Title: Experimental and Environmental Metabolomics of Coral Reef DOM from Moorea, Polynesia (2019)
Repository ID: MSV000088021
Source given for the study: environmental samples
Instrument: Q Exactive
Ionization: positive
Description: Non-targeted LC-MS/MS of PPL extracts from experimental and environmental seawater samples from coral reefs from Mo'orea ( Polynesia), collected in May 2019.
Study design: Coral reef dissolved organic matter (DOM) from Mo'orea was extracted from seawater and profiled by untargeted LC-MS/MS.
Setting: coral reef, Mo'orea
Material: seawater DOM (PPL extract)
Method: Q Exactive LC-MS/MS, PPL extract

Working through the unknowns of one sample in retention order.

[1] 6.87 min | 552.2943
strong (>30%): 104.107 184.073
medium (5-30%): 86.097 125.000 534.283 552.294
Ranked ion formulas (unconfirmed): C25H47NO10P+, score 0.57. The first would be C25H46NO10P as [M+H]+. Assuming C25H47NO10P+: main product ions: 534.283 C25H45NO9P+, 184.073 C5H15NO4P+, 125.000 C2H6O4P+, 104.107 C5H14NO+, 86.097 C5H12N+. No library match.

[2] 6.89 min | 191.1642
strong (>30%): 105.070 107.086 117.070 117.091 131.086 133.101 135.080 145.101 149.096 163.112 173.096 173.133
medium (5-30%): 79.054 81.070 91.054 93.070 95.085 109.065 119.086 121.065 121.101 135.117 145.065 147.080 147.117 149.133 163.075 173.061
Likely formula C10H22O3 ([M+H]+, ion C10H23O3+). Some main peaks are unassigned, so the spectrum may be mixed.

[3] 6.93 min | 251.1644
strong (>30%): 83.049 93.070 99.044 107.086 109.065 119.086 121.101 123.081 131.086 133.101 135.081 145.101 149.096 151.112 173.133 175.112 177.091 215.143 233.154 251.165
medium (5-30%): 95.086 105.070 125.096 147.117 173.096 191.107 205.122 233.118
Precursor loses H2O to 233.154, 2 H2O to 215.143, C2H6O to 205.122. Fragments with one fitting formula: 173.133 C13H17+, 151.112 C10H15O+, 149.096 C10H13O+, 147.117 C11H15+, 145.101 C11H13+, 135.081 C9H11O+, 133.101 C10H13+, 131.086 C10H11+, 125.096 C8H13O+, 123.081 C8H11O+, 121.101 C9H13+, 119.086 C9H11+, 109.065 C7H9O+, 107.086 C8H11+, 105.070 C8H9+, 99.044 C5H7O2+, 95.086 C7H11+, 93.070 C7H9+, 83.049 C5H7O+. No confident formula. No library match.

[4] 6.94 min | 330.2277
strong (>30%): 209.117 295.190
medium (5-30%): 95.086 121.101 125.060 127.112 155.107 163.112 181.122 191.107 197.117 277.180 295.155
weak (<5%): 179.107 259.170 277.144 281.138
Likely formula C17H28O5 ([M+NH4]+, ion C17H32NO5+). Some main peaks are unassigned, so the spectrum may be mixed.

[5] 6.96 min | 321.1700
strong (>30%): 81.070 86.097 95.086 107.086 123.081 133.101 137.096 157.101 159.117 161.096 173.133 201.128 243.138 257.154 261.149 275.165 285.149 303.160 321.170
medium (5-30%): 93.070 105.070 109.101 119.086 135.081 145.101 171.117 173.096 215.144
Precursor loses H2O to 303.160, 2 H2O to 285.149, C2H4O2 to 261.149, CH2O2 + H2O to 257.154. Fragments with one fitting formula: 173.133 C13H17+, 171.117 C13H15+, 159.117 C12H15+, 157.101 C12H13+, 145.101 C11H13+, 137.096 C9H13O+, 135.081 C9H11O+, 133.101 C10H13+, 123.081 C8H11O+, 119.086 C9H11+, 109.101 C8H13+, 107.086 C8H11+, 105.070 C8H9+, 95.086 C7H11+, 93.070 C7H9+, 86.097 C5H12N+, 81.070 C6H9+. Often a marker: 86.097 (leucine or isoleucine immonium); isomers are possible. No confident formula. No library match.

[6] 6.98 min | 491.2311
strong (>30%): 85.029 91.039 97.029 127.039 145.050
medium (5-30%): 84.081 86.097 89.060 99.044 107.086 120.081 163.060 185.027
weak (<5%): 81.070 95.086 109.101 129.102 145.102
Fragments with one fitting formula: 163.060 C6H11O5+, 145.050 C6H9O4+, 127.039 C6H7O3+, 120.081 C8H10N+, 107.086 C8H11+, 99.044 C5H7O2+, 97.029 C5H5O2+, 91.039 C3H7O3+, 89.060 C4H9O2+, 86.097 C5H12N+, 85.029 C4H5O2+, 84.081 C5H10N+. Often a marker: 86.097 (leucine or isoleucine immonium); isomers are possible. No confident formula. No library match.

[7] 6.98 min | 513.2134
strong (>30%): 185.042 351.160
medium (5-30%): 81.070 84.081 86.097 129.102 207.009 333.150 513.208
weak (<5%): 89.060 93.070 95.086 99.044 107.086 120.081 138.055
Precursor loses C6H10O5 to 351.160, C6H12O6 to 333.150. Fragments with one fitting formula: 129.102 C6H13N2O+, 86.097 C5H12N+, 84.081 C5H10N+, 81.070 C6H9+. No confident formula. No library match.

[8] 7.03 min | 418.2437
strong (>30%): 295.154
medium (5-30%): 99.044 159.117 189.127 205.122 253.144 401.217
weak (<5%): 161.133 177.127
The ion is C20H36NO8+. Some main peaks are unassigned, so the spectrum may be mixed.

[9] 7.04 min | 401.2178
strong (>30%): 205.122 [C13H17O2+] 295.154 [C16H23O5+]
medium (5-30%): 84.081 86.097 99.044 [C5H7O2+] 101.060 [C5H9O2+] 111.044 [C6H7O2+] 119.086 [C9H11+] 120.081 121.065 [C8H9O+] 129.055 [C6H9O3+] 129.102 135.081 [C9H11O+] 147.081 [C10H11O+] 149.096 [C10H13O+] 159.117 [C12H15+] 161.133 [C12H17+] 163.112 [C11H15O+] 173.096 [C12H13O+] 177.128 [C12H17O+] 187.112 [C13H15O+] 189.127 [C13H17O+] 191.107 [C12H15O2+] 201.112 [C10H17O4+] 209.117 [C12H17O3+] 233.117 234.113 253.143 [C14H21O4+]
Ion formula probably C20H33O8+.

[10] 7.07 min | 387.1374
strong (>30%): 105.034 [C7H5O+] 148.076 [C9H10NO+] 176.053 [C10H10NS+]
medium (5-30%): 122.060 [C7H8NO+] 146.060 [C9H8NO+] 174.055 [C10H8NO2+] 205.032 [C11H9O2S+] 217.098 [C12H13N2O2+] 280.079 [C17H14NOS+] 298.090 [C17H16NO2S+ (loss of C3H7NO2)] 326.085 [C18H16NO3S+ (loss of C2H7NO)]
Likely formula C20H22N2O4S ([M+H]+, ion C20H23N2O4S+).

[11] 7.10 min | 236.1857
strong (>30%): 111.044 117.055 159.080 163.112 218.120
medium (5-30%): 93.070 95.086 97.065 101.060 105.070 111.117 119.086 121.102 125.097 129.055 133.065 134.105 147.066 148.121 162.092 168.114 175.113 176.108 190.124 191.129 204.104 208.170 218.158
Likely formula C11H22O4 ([M+NH4]+, ion C11H26NO4+).

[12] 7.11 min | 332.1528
strong (>30%): 185.027 [C8H9O3S+] 199.042 [C9H11O3S+] 301.111 [C14H21O5S+ (loss of CH5N)]
medium (5-30%): 85.101 [C6H13+] 131.086 [C10H11+] 145.101 [C11H13+] 151.021 [C8H7OS+] 159.117 [C12H15+] 171.011 [C7H7O3S+] 184.125 195.048 209.063 213.058 [C10H13O3S+] 227.074 [C11H15O3S+] 241.089 [C12H17O3S+ (loss of C3H9NO2)] 251.165 [C15H23O3+ (loss of H3NO2S)] 265.088 279.159 283.099 [C14H19O4S+ (loss of CH7NO)] 315.126 [C15H23O5S+ (loss of NH3)]
weak (<5%): 117.070 [C9H9+] 161.042 [C10H9S+] 165.037 [C9H9OS+] 173.133 [C13H17+] 255.104 297.152
Likely formula C15H22O5S ([M+NH4]+, ion C15H26NO5S+).

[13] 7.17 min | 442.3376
strong (>30%): 117.091 [C6H13O2+] 175.133 [C9H19O3+]
medium (5-30%): 99.044 [C5H7O2+] 115.075 [C6H11O2+] 233.175 [C12H25O4+] 251.186 [C12H27O5+] 425.311 [C21H45O8+ (loss of NH3)]
weak (<5%): 89.060 [C4H9O2+ from *COC(C)CO] 99.081 [C6H11O+]
[M+NH4]+ of C21H44O8, probably PPG (7), CC(O)COC(C)COC(C)COC(C)COC(C)COC(C)COC(C)CO.
Chance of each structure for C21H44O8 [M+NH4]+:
  PPG (7), CC(O)COC(C)COC(C)COC(C)COC(C)COC(C)COC(C)CO (75%)
  CC(O)COCC(C)OCC(C)OCC(C)OCC(C)OCC(C)OCC(C)O (4%)
  not listed (21%)

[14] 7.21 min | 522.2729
strong (>30%): 85.029 [C4H5O2+] 85.101 [C6H13+] 91.039 [C3H7O3+] 97.029 [C5H5O2+] 127.039 [C6H7O3+] 145.050 [C6H9O4+] 171.011 [C7H7O3S+] 185.027 [C8H9O3S+] 199.042 [C9H11O3S+] 213.058 [C10H13O3S+] 255.105 [C13H19O3S+]
medium (5-30%): 89.060 [C4H9O2+] 95.049 [C6H7O+] 99.044 [C5H7O2+] 107.086 [C8H11+] 131.086 [C10H11+] 133.086 [C6H13O3+] 139.075 [C8H11O2+] 145.101 [C11H13+] 155.034 [C7H7O4+] 159.117 [C12H15+] 163.060 [C6H11O5+] 195.048 [C10H11O2S+] 227.074 [C11H15O3S+] 241.089 [C12H17O3S+] 269.121 [C14H21O3S+] 283.137 [C15H23O3S+] 325.183 [C18H29O3S+]
Likely formula C24H40O9S ([M+NH4]+, ion C24H44NO9S+). A better scan would help confirm this.

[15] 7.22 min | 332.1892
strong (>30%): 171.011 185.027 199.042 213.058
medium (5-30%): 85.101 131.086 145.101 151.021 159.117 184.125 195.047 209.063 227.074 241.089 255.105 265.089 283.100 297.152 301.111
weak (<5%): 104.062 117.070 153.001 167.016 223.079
Ion formula probably C16H30NO4S+. Some main peaks are unassigned, so the spectrum may be mixed.

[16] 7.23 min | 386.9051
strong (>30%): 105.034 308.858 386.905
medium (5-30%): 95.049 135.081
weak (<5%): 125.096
Precursor loses C6H6 to 308.858. Fragments with one fitting formula: 135.081 C9H11O+, 95.049 C6H7O+. No confident formula. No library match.

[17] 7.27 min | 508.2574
strong (>30%): 85.029 [C4H5O2+] 91.039 [C3H7O3+] 97.029 [C5H5O2+] 127.039 [C6H7O3+] 145.050 [C6H9O4+]
medium (5-30%): 81.070 [C6H9+] 86.097 89.060 [C4H9O2+] 93.070 [C7H9+] 95.049 [C6H7O+] 95.086 [C7H11+] 99.044 [C5H7O2+] 105.070 [C8H9+] 107.086 [C8H11+] 109.065 [C7H9O+] 110.097 115.039 [C5H7O3+] 119.086 [C9H11+] 120.081 121.101 [C9H13+] 133.101 [C10H13+] 135.080 [C9H11O+] 145.101 [C11H13+] 163.061 [C6H11O5+] 185.027 [C8H9O3S+] 473.220 [C23H37O8S+ (loss of H2O + NH3)] 490.321
weak (<5%): 123.080 [C8H11O+]
Ion formula probably C23H42NO9S+.
Chance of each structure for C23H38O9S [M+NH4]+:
  O=S(=O)(O)c1ccc(CCCCCCCCCCCOC2OC(CO)C(O)C(O)C2O)cc1 (in silico) (16%)
  not listed (84%)

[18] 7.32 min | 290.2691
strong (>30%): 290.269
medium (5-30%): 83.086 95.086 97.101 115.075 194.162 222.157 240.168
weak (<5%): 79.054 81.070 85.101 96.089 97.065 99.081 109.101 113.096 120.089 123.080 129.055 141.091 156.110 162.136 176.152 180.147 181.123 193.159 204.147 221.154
The ion is C16H36NO3+. A better scan would help confirm this.

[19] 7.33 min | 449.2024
strong (>30%): 87.044 [C4H7O2+] 155.071 [C8H11O3+] 173.096 [C12H13O+] 234.113 246.113
medium (5-30%): 81.070 [C6H9+] 86.096 93.070 [C7H9+] 99.044 [C5H7O2+] 105.055 [C4H9O3+] 105.070 [C8H9+] 107.086 [C8H11+] 119.086 [C9H11+] 133.065 [C9H9O+] 135.081 [C9H11O+] 145.065 [C10H9O+] 145.101 [C11H13+] 147.081 [C10H11O+] 161.096 [C11H13O+] 173.081 [C8H13O4+] 191.092 [C8H15O5+] 203.107 [C13H15O2+] 221.117 [C13H17O3+] 259.118 [C12H19O6+] 378.171 385.128 403.139 414.193
The ion is C20H33O11+.
